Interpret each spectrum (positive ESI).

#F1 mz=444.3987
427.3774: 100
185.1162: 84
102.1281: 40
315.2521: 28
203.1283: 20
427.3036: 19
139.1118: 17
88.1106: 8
By mass alone: 139.1118 C9H15O+, 102.1281 C6H16N+. No formula scored well. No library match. Elutes at 878 s.

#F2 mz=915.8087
915.8064: 100 (C57H107N2O6+ precursor)
601.5153: 39
603.5319: 33
599.5055: 9 (C39H67O4+)
59.0628: 6
577.5163: 6
897.8748: 5
627.5378: 4
339.2890: 4 (C21H39O3+)
865.7487: 4
265.2490: 3
883.7668: 3
263.2380: 3 (C18H31O+)
599.5833: 2
599.6012: 2
575.5084: 2
883.7978: 2
602.5959: 2
Tentative composition C57H107N2O6+. This ion alone may not settle the call. Confidence 0.88. Elutes at 629 s.

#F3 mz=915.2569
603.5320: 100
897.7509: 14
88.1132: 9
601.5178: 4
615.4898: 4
Likely siloxane background ion. A better scan would help confirm this. Confidence 0.92. Elutes at 604 s.

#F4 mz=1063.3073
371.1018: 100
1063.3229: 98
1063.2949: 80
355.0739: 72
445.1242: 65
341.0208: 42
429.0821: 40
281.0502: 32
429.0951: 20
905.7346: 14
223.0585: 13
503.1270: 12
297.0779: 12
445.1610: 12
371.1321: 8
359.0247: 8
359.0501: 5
Likely siloxane background ion. Confidence 0.95. Elutes at 630 s.

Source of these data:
This injection: run type: pooled QC
Title: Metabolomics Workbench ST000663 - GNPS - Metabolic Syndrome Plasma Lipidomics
Keywords: Metabolomics Workbench, ST000663, MS analysis
MassIVE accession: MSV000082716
